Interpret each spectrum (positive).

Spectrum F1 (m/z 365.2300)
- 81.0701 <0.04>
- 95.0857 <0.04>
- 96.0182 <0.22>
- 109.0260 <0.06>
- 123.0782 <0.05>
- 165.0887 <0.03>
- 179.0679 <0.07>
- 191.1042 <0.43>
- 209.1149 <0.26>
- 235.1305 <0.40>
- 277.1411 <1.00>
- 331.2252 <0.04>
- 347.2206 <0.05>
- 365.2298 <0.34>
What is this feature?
A weak lead: FA 18:2;O3 methyl ester, C19H34O5, [M+Na]+. RT = 6.8 min.
Peaks: 95.0857: C7H11+; 109.0260: C4H6NaO2+; 123.0782: C6H12NaO+; 179.0679: C8H12NaO3+ (loss of C11H22O2); 191.1042: C10H16NaO2+ (loss of C9H18O3); 209.1149: C10H18NaO3+ (loss of C9H16O2); 235.1305: C12H20NaO3+ (loss of C7H14O2); 277.1411: C14H22NaO4+ (loss of C5H12O); 365.2298: C19H34NaO5+ precursor

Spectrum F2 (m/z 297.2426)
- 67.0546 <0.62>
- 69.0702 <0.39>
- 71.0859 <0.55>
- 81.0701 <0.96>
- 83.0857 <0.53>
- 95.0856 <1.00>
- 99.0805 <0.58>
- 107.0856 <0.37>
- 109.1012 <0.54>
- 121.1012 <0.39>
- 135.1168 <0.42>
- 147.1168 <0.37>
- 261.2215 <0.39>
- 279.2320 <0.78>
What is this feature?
A weak lead: FA 18:1;O2, C18H34O4, [M+H-H2O]+. RT = 6.9 min.
Peaks: 67.0546: C5H7+; 69.0702: C5H9+; 71.0859: C5H11+; 81.0701: C6H9+; 83.0857: C6H11+; 95.0856: C7H11+; 99.0805: C6H11O+ (loss of C12H22O2); 107.0856: C8H11+ (loss of C10H22O3); 109.1012: C8H13+ (loss of C10H20O3); 261.2215: C18H29O+ (loss of 2 H2O); 279.2320: C18H31O2+ (loss of H2O)

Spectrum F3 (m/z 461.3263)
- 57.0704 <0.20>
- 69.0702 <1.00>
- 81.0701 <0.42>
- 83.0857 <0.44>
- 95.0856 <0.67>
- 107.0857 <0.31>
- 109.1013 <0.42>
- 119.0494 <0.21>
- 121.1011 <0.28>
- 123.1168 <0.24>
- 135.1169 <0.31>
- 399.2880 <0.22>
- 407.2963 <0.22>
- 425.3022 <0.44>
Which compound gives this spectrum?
Tentative composition C28H45O5+. Another ion of the same compound would help confirm this. RT = 6.7 min.
Peaks: 57.0704: C4H9+; 69.0702: C5H9+; 81.0701: C6H9+; 83.0857: C6H11+; 95.0856: C7H11+; 107.0857: C8H11+; 109.1013: C8H13+; 119.0494: C8H7O+

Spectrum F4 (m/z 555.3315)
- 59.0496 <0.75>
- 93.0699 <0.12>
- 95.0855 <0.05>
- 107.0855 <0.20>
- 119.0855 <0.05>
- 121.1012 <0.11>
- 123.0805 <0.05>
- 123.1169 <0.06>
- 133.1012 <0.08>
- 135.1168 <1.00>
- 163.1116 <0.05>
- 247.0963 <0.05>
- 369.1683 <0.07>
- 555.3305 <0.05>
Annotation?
Candidate ion formulas, none certain: C33H47O7+, score 0.89; C25H51N2O9S+, score 0.09. If C33H47O7+: fragments: 247.0963 C14H15O4+, 163.1116 C11H15O+, 123.0805 C8H11O+, 119.0855 C9H11+, 107.0855 C8H11+, 95.0855 C7H11+, 93.0699 C7H9+, 59.0496 C3H7O+. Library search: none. RT = 6.5 min

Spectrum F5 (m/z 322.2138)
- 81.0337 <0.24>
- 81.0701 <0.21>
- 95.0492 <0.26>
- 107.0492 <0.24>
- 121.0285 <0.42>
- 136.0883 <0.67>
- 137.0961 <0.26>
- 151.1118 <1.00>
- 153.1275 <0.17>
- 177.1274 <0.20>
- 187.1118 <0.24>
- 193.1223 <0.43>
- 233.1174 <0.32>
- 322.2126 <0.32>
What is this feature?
Candidate ion formulas, none certain: C15H33NO4P+, score 0.53. If C15H33NO4P+: peaks explained: 177.1274 C12H17O+, 153.1275 C10H17O+, 151.1118 C10H15O+, 137.0961 C9H13O+, 107.0492 C7H7O+, 95.0492 C6H7O+, 81.0701 C6H9+, 81.0337 C5H5O+. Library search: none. RT = 6.5 min

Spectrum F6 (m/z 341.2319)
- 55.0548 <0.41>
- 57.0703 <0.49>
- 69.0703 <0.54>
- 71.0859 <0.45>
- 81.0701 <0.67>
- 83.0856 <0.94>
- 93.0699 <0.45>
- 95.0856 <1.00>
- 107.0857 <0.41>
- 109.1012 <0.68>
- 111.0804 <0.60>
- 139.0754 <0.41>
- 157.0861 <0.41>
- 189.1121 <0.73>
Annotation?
Tentative composition C19H33O5+. RT = 6.4 min.
Peaks: 55.0548: C4H7+; 57.0703: C4H9+; 69.0703: C5H9+; 71.0859: C5H11+; 81.0701: C6H9+; 83.0856: C6H11+; 93.0699: C7H9+; 95.0856: C7H11+; 107.0857: C8H11+; 109.1012: C8H13+; 111.0804: C7H11O+; 139.0754: C8H11O2+; 157.0861: C8H13O3+ (loss of C11H20O2); 189.1121: C9H17O4+ (loss of C10H16O)

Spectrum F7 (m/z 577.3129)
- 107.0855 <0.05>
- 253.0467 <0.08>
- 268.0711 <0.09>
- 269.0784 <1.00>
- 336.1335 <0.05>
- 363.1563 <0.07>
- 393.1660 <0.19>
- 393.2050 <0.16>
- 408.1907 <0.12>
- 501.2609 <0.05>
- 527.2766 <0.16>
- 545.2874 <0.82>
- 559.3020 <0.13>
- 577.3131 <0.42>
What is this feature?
Losses from the precursor: H2O to 559.3020, CH4O to 545.2874. Fragments with one fitting formula: 107.0855 C8H11+. Candidate ion formulas, none certain: C33H46NaO7+, score 0.36. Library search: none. RT = 6.4 min

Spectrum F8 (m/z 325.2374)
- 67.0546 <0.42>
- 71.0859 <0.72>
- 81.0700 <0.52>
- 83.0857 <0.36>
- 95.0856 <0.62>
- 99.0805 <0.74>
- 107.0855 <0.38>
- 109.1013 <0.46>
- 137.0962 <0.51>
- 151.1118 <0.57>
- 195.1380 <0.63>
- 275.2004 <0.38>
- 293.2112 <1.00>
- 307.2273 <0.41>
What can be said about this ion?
A weak lead: FA 18:3;O2 methyl ester, C19H32O4, [M+H]+. RT = 6.8 min.
Peaks: 67.0546: C5H7+; 71.0859: C5H11+; 81.0700: C6H9+; 83.0857: C6H11+; 95.0856: C7H11+; 99.0805: C6H11O+; 107.0855: C8H11+; 109.1013: C8H13+; 137.0962: C9H13O+ (loss of C10H20O3); 151.1118: C10H15O+ (loss of C9H18O3); 195.1380: C12H19O2+ (loss of C7H14O2); 275.2004: C18H27O2+ (loss of CH6O2); 293.2112: C18H29O3+ (loss of CH4O); 307.2273: C19H31O3+ (loss of H2O)

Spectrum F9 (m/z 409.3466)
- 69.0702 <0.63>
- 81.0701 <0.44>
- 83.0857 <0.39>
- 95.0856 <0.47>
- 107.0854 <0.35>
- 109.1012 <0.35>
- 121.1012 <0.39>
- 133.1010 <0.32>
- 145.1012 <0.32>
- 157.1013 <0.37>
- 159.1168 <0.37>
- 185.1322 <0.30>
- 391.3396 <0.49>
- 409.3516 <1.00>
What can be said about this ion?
Fragments with one fitting formula: 159.1168 C12H15+, 157.1013 C12H13+, 145.1012 C11H13+, 109.1012 C8H13+, 107.0854 C8H11+, 95.0856 C7H11+, 83.0857 C6H11+, 81.0701 C6H9+, 69.0702 C5H9+. Formula: undetermined. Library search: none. RT = 6.8 min

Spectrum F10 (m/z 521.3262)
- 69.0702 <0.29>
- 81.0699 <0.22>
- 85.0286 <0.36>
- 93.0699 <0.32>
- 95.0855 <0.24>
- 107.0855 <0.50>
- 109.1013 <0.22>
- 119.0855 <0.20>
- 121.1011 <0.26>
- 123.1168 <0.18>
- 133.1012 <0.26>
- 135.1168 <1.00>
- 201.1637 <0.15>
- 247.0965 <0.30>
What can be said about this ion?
Candidate ion formulas, none certain: C33H45O5+, score 0.89. If C33H45O5+: fragment formulas: 247.0965 C14H15O4+, 201.1637 C15H21+, 119.0855 C9H11+, 109.1013 C8H13+, 107.0855 C8H11+, 95.0855 C7H11+, 93.0699 C7H9+, 85.0286 C4H5O2+, 81.0699 C6H9+, 69.0702 C5H9+. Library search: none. RT = 6.7 min

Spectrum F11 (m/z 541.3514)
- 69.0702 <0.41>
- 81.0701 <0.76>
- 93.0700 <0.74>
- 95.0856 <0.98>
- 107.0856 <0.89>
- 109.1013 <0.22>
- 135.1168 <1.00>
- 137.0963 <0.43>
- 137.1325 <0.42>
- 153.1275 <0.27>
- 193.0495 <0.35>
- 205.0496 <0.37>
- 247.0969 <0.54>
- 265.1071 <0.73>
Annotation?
Tentative composition C33H49O6+. RT = 6.8 min.
Peaks: 69.0702: C5H9+; 81.0701: C6H9+; 93.0700: C7H9+; 95.0856: C7H11+; 107.0856: C8H11+; 109.1013: C8H13+; 137.0963: C9H13O+; 137.1325: C10H17+; 153.1275: C10H17O+; 193.0495: C10H9O4+; 205.0496: C11H9O4+; 247.0969: C14H15O4+; 265.1071: C14H17O5+

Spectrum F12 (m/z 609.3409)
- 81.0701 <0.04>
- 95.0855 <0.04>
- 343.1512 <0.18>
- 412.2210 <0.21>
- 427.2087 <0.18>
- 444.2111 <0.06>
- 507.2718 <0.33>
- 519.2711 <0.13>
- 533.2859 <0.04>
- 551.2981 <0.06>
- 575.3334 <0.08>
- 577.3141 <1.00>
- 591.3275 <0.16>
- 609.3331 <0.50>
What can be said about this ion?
Losses from the precursor: CH4O to 577.3141. Candidate ion formulas, none certain: C29H54O11P+, score 0.73; C34H50NaO8+, score 0.12. The first would be C29H53O11P as [M+H]+. If C29H54O11P+: fragment formulas: 591.3275 C29H52O10P+, 577.3141 C28H50O10P+, 551.2981 C26H48O10P+, 533.2859 C26H46O9P+, 519.2711 C25H44O9P+, 507.2718 C24H44O9P+, 427.2087 C18H36O9P+, 343.1512 C13H28O8P+, 95.0855 C7H11+, 81.0701 C6H9+. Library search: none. RT = 6.9 min

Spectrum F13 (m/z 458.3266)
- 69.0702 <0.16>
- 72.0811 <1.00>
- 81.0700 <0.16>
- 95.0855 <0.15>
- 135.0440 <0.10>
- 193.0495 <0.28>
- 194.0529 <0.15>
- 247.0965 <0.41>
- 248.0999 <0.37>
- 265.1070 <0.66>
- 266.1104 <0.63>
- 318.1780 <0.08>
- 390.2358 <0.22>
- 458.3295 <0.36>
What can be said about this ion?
Tentative composition C28H44NO4+. RT = 6.8 min.
Peaks: 69.0702: C5H9+; 72.0811: C4H10N+; 81.0700: C6H9+; 95.0855: C7H11+; 135.0440: C8H7O2+; 193.0495: C10H9O4+; 247.0965: C14H15O4+; 458.3295: C28H44NO4+ precursor

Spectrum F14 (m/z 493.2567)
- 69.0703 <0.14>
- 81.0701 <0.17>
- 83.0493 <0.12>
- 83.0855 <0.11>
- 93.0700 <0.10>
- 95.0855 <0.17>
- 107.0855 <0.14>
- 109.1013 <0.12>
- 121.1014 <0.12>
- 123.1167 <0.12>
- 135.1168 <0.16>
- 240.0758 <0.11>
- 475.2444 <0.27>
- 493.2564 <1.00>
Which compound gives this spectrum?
Tentative composition C28H38NaO6+. RT = 6.6 min.
Peaks: 69.0703: C5H9+; 81.0701: C6H9+; 83.0493: C5H7O+; 83.0855: C6H11+; 93.0700: C7H9+; 95.0855: C7H11+; 107.0855: C8H11+; 109.1013: C8H13+; 240.0758: C13H13NaO3+•; 475.2444: C28H36NaO5+ (loss of H2O); 493.2564: C28H38NaO6+ precursor

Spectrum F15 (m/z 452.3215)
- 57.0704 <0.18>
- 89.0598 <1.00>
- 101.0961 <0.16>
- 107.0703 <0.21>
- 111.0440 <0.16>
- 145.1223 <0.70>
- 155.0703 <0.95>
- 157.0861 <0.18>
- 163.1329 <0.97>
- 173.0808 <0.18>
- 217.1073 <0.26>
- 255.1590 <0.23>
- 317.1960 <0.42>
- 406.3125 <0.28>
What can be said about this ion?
[M+NH4]+ of C22H42O8; best candidate, uncertain: Bis[2-(2-butoxyethoxy)ethyl] hexandioate, CCCCOCCOCCOC(=O)CCCCC(=O)OCCOCCOCCCC. RT = 6.4 min.
Peaks: 57.0704: C4H9+; 89.0598: C4H9O2+; 101.0961: C6H13O+; 107.0703: C4H11O3+; 111.0440: C6H7O2+; 145.1223: C8H17O2+; 155.0703: C8H11O3+; 157.0861: C8H13O3+; 163.1329: C8H19O3+; 173.0808: C8H13O4+; 217.1073: C10H17O5+
Structure candidates for C22H42O8 [M+NH4]+, most likely first: Bis[2-(2-butoxyethoxy)ethyl] hexandioate, CCCCOCCOCCOC(=O)CCCCC(=O)OCCOCCOCCCC: 69%; bis[2-(2-butoxyethoxy)ethyl] 2-propylpropanedioate, CCCCOCCOCCOC(=O)C(CCC)C(=O)OCCOCCOCCCC: 3%; other: 28%

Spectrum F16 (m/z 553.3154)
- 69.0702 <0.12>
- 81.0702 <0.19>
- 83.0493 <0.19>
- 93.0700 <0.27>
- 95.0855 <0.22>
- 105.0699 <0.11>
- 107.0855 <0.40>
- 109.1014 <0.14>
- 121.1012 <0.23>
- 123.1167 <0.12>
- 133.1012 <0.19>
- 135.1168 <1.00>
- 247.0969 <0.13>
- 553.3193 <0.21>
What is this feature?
Tentative composition C33H45O7+. Another ion of the same compound would help confirm this. RT = 6.7 min.
Peaks: 69.0702: C5H9+; 81.0702: C6H9+; 83.0493: C5H7O+; 93.0700: C7H9+; 95.0855: C7H11+; 105.0699: C8H9+; 107.0855: C8H11+; 109.1014: C8H13+; 247.0969: C14H15O4+; 553.3193: C33H45O7+ precursor

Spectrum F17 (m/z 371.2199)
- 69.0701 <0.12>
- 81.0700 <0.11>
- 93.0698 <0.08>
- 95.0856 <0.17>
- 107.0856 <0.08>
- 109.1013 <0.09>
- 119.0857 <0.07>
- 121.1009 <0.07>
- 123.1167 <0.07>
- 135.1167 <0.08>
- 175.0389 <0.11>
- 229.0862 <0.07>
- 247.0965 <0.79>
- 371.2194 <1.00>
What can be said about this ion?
Tentative composition C21H32NaO4+. RT = 6.8 min.
Peaks: 69.0701: C5H9+; 81.0700: C6H9+; 93.0698: C7H9+; 95.0856: C7H11+; 107.0856: C8H11+; 109.1013: C8H13+; 119.0857: C9H11+; 175.0389: C10H7O3+ (loss of C11H25NaO); 371.2194: C21H32NaO4+ precursor

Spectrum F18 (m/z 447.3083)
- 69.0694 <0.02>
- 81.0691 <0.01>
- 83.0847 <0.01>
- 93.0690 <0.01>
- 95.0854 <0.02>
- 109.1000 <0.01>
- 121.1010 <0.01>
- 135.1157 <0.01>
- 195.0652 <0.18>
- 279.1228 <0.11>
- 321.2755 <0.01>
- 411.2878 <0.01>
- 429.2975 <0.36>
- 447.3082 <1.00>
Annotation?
Losses from the precursor: H2O to 429.2975. Fragments with one fitting formula: 95.0854 C7H11+. Formula: undetermined. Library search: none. RT = 6.6 min

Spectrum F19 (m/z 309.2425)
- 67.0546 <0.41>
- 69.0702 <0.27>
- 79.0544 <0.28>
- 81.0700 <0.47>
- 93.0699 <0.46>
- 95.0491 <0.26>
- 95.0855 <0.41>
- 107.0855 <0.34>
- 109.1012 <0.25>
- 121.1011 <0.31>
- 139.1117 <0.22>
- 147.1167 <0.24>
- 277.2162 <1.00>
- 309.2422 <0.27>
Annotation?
A weak lead: FA 18:3;O methyl ester, C19H32O3, [M+H]+. RT = 6.6 min.
Peaks: 67.0546: C5H7+; 69.0702: C5H9+; 79.0544: C6H7+; 81.0700: C6H9+; 93.0699: C7H9+; 95.0491: C6H7O+; 95.0855: C7H11+; 107.0855: C8H11+; 109.1012: C8H13+; 139.1117: C9H15O+ (loss of C10H18O2); 277.2162: C18H29O2+ (loss of CH4O); 309.2422: C19H33O3+ precursor

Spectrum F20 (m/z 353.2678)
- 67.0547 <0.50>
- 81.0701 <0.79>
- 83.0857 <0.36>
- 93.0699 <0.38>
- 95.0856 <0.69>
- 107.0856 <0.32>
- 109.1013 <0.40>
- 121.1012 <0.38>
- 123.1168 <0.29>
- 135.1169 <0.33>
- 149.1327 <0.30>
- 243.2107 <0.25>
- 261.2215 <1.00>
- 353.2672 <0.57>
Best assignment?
A weak lead: MG 18:3, C21H36O4, [M+H]+. RT = 6.9 min.
Peaks: 67.0547: C5H7+; 81.0701: C6H9+; 83.0857: C6H11+; 93.0699: C7H9+; 95.0856: C7H11+; 107.0856: C8H11+; 109.1013: C8H13+; 149.1327: C11H17+; 243.2107: C18H27+ (loss of C3H10O4); 261.2215: C18H29O+ (loss of C3H8O3); 353.2672: C21H37O4+ precursor

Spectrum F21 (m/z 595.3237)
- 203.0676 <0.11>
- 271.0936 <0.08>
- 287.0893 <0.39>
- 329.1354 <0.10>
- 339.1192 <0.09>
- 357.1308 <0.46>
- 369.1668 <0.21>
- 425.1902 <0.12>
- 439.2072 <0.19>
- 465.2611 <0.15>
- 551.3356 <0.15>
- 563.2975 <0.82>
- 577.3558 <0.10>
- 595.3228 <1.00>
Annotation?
Tentative composition C33H48NaO8+. RT = 6.6 min.
Peaks: 203.0676: C10H12NaO3+; 271.0936: C14H16NaO4+; 287.0893: C14H16NaO5+; 329.1354: C17H22NaO5+; 357.1308: C18H22NaO6+; 369.1668: C20H26NaO5+; 465.2611: C27H38NaO5+ (loss of C6H10O3); 551.3356: C32H48NaO6+ (loss of CO2); 563.2975: C32H44NaO7+ (loss of CH4O); 595.3228: C33H48NaO8+ precursor

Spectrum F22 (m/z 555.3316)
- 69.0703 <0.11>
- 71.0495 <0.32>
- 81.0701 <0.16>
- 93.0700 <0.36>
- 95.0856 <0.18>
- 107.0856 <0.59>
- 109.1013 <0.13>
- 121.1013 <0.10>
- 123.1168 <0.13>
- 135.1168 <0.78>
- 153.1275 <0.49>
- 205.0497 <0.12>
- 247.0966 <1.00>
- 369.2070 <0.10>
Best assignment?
Candidate ion formulas, none certain: C33H47O7+, score 0.89. If C33H47O7+: peaks explained: 369.2070 C23H29O4+, 247.0966 C14H15O4+, 205.0497 C11H9O4+, 153.1275 C10H17O+, 109.1013 C8H13+, 107.0856 C8H11+, 95.0856 C7H11+, 93.0700 C7H9+, 81.0701 C6H9+, 71.0495 C4H7O+, 69.0703 C5H9+. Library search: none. RT = 6.9 min

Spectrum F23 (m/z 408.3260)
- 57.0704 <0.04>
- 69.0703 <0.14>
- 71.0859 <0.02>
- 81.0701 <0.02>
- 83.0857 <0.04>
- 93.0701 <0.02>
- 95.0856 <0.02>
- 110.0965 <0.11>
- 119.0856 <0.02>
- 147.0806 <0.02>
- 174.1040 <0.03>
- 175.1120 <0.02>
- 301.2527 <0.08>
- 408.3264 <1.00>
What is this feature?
Tentative composition C28H42NO+. RT = 6.6 min.
Peaks: 57.0704: C4H9+; 69.0703: C5H9+; 71.0859: C5H11+; 81.0701: C6H9+; 83.0857: C6H11+; 93.0701: C7H9+; 95.0856: C7H11+; 110.0965: C7H12N+; 119.0856: C9H11+; 147.0806: C10H11O+; 174.1040: C12H14O+•; 175.1120: C12H15O+; 301.2527: C21H33O+ (loss of C7H9N); 408.3264: C28H42NO+ precursor

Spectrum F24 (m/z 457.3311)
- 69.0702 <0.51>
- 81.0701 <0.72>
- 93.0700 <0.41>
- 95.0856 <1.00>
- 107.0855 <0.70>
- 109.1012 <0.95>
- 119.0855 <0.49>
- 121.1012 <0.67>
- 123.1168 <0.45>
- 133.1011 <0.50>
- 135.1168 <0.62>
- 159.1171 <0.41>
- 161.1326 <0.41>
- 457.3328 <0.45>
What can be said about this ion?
Composition C29H45O4+; not identified further. This scan alone may not settle the call. RT = 6.4 min.
Peaks: 69.0702: C5H9+; 81.0701: C6H9+; 93.0700: C7H9+; 95.0856: C7H11+; 107.0855: C8H11+; 109.1012: C8H13+; 119.0855: C9H11+; 159.1171: C12H15+; 161.1326: C12H17+; 457.3328: C29H45O4+ precursor

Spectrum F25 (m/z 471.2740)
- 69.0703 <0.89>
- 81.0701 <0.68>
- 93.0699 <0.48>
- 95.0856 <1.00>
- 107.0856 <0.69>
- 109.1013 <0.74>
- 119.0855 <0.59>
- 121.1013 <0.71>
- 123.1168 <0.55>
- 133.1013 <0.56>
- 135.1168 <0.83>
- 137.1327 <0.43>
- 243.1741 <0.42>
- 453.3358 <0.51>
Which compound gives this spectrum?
C26H40NaO6+; most likely C26H40O6 as [M+Na]+. No structure assigned. RT = 6.6 min.
Peaks: 69.0703: C5H9+; 81.0701: C6H9+; 93.0699: C7H9+; 95.0856: C7H11+; 107.0856: C8H11+; 109.1013: C8H13+; 119.0855: C9H11+; 137.1327: C10H17+; 243.1741: C17H23O+

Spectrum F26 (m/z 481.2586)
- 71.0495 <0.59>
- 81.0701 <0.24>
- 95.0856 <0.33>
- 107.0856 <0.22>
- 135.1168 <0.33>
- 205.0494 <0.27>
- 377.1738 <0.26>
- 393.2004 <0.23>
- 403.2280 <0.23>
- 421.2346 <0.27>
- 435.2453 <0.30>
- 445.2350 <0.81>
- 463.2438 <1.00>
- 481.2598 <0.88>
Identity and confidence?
Tentative composition C29H37O6+. RT = 6.9 min.
Peaks: 71.0495: C4H7O+; 81.0701: C6H9+; 95.0856: C7H11+; 107.0856: C8H11+; 205.0494: C11H9O4+; 377.1738: C24H25O4+ (loss of C5H12O2); 403.2280: C27H31O3+ (loss of C2H6O3); 481.2598: C29H37O6+ precursor

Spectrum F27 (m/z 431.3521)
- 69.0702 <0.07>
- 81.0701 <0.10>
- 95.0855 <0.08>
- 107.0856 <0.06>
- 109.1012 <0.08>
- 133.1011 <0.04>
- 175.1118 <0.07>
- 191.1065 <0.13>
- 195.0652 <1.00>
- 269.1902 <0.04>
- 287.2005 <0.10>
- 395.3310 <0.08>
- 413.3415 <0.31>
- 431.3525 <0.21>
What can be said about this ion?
Composition C28H47O3+; not identified further. Some main peaks are unassigned, so the spectrum may be mixed. RT = 6.7 min

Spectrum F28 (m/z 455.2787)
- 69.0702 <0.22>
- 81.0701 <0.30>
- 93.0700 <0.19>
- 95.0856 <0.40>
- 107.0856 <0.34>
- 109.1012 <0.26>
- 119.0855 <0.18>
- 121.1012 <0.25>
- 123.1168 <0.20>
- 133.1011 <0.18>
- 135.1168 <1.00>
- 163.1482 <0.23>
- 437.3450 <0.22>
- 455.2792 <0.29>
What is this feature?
Fragments with one fitting formula: 163.1482 C12H19+, 119.0855 C9H11+, 109.1012 C8H13+, 107.0856 C8H11+, 95.0856 C7H11+, 93.0700 C7H9+, 81.0701 C6H9+, 69.0702 C5H9+. Candidate ion formulas, none certain: C28H39O5+, score 0.42. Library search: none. RT = 6.7 min

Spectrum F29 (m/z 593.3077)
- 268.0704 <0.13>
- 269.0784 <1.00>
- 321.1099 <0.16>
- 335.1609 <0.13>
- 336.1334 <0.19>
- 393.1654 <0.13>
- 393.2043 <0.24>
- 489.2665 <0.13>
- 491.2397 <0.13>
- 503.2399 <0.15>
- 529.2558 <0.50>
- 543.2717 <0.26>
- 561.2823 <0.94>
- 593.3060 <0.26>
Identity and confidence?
Losses from the precursor: CH4O to 561.2823. Candidate ion formulas, none certain: C33H46NaO8+, score 0.10. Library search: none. RT = 6.6 min

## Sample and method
Source given for the study: environmental samples
Acquired on: Q Exactive
Sample: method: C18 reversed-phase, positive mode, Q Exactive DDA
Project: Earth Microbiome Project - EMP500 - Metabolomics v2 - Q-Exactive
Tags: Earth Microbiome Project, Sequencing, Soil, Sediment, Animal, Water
